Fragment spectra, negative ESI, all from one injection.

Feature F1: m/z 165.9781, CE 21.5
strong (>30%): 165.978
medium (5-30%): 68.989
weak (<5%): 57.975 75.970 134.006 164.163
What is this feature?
Reads as inorganic or metal-containing ion. This scan alone may not settle the call. Retention time: 7.3 min.

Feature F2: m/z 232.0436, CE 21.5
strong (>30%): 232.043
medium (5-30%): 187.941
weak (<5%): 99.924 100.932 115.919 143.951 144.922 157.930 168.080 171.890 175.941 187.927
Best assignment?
Reads as inorganic or metal-containing ion. Retention time: 7.3 min.

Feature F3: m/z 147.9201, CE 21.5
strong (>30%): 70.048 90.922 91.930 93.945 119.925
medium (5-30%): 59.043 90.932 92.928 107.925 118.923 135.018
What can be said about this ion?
Reads as inorganic or metal-containing ion. Retention time: 7.3 min.

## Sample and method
Sample origin: Solanum lycopersicum
Instrument: Thermo Q Exactive Plus Orbitrap
Sample metadata: strain: Moneymaker; treatment: control (no waterlogging); material: roots; method: C30 reversed phase, negative mode; extract: isopropanol/chloroform/methanol lipid extraction; chromatography: Reversed phase; Thermo Accucore C30 (150 x 2.1mm,2.6um)
Dataset: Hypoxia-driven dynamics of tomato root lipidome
